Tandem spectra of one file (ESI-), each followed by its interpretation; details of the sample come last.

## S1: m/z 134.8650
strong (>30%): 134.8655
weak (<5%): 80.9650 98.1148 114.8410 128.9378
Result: Likely inorganic or metal-containing ion. RT = 2.1 min CE 77.

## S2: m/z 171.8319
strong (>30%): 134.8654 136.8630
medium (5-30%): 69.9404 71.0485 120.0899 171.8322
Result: Likely inorganic or metal-containing ion. RT = 2.1 min CE 77.

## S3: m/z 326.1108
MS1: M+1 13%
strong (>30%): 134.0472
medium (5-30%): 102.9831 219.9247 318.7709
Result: Ion C12H16N5O6-, likely [M+HCOO]- of C11H15N5O4; structure open. RT = 2.1 min CE 77.
Peak formulas, by exact mass: 134.0472 C5H4N5- loss of C7H12O6

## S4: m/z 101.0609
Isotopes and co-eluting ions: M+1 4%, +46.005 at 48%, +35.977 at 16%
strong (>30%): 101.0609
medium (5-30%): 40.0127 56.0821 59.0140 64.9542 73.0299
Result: The ion is C5H9O2-. RT = 2.1 min CE 77.

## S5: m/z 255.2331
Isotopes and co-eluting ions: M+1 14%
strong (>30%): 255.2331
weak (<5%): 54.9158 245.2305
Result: The ion is C16H31O2-. This scan alone may not settle the call. RT = 2.1 min CE 77.

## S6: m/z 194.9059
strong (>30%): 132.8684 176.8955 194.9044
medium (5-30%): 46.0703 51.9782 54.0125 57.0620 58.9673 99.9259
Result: Likely inorganic or metal-containing ion. This scan alone may not settle the call. RT = 2.1 min CE 77.

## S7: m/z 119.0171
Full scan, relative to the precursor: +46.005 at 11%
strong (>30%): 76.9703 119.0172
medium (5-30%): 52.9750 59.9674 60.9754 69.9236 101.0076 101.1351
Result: Ion formula probably C4H7O2S-. Likely class: Sulfonyls. RT = 2.1 min CE 77.
Peak formulas, by exact mass: 60.9754 CHOS- loss of C3H6O; 76.9703 CHO2S- loss of C3H6; 101.0076 C4H5OS- loss of H2O; 119.0172 C4H7O2S- (precursor)

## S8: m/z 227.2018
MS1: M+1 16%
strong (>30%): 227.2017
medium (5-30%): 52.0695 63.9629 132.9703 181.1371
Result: Ion formula probably C14H27O2-. RT = 2.1 min CE 77.

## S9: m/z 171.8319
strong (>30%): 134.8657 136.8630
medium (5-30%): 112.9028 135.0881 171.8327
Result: Likely inorganic or metal-containing ion. This scan alone may not settle the call. RT = 2.2 min CE 77.

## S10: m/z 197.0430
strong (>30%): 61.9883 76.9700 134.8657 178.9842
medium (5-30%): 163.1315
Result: Likely inorganic or metal-containing ion. The spectrum may be mixed. RT = 2.2 min CE 77.

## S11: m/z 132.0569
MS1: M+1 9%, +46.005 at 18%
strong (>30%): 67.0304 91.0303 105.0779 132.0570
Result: Ion C7H6N3-, likely [M-H]- of C7H7N3; structure open. RT = 2.2 min CE 77.
Peak formulas, by exact mass: 67.0304 C3H3N2- loss of C4H3N; 91.0303 C5H3N2- loss of C2H3N; 132.0570 C7H6N3- (precursor)

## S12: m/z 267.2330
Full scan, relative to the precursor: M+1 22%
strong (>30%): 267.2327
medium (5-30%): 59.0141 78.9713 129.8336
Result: Ion formula probably C17H31O2-. This scan alone may not settle the call. RT = 2.2 min CE 77.

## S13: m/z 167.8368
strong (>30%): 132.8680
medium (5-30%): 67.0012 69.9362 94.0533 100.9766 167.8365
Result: Likely inorganic or metal-containing ion. RT = 2.2 min CE 77.

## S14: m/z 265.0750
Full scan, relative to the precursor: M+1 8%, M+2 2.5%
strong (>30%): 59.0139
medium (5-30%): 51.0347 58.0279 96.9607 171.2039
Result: Ion C10H17O6S-, likely [M-H]- of C10H18O6S; structure open. This scan alone may not settle the call. RT = 2.2 min CE 77.
Peak formulas, by exact mass: 59.0139 C2H3O2-; 96.9607 HO4S- loss of C10H16O2

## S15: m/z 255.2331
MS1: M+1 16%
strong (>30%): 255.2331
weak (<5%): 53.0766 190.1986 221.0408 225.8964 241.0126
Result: Ion formula probably C16H31O2-. RT = 2.2 min CE 77.

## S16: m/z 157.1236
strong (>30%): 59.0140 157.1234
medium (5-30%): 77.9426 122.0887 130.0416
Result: Ion C9H17O2-, likely [M-H]- of C9H18O2; structure open. The spectrum may be mixed. RT = 2.2 min CE 77.
Possible structures for C9H18O2 [M-H]- (probability): 28% Heptyl acetate, CCCCCCCOC(C)=O; 72% other
Peak formulas, by exact mass: 59.0140 C2H3O2- loss of C7H14; 157.1234 C9H17O2- (precursor)

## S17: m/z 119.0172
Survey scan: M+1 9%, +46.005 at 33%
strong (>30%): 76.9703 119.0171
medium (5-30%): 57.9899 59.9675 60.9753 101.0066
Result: Ion formula probably C4H7O2S-. Likely class: Sulfonyls. RT = 2.2 min CE 77.
Peak formulas, by exact mass: 60.9753 CHOS- loss of C3H6O; 76.9703 CHO2S- loss of C3H6; 101.0066 C4H5OS- loss of H2O; 119.0171 C4H7O2S- (precursor)

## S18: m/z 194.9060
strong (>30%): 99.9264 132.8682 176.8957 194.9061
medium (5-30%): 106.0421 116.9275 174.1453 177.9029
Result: Likely inorganic or metal-containing ion. RT = 2.2 min CE 77.

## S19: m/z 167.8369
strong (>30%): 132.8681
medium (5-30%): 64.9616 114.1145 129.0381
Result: Likely inorganic or metal-containing ion. RT = 2.2 min CE 77.

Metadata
Source: Escherichia coli
Instrument: Thermo Orbitrap Exploris 240
Dose: 4x MIC
Strain: clinical isolate
Material: bacterial cell pellet
Time: 0 h
Title: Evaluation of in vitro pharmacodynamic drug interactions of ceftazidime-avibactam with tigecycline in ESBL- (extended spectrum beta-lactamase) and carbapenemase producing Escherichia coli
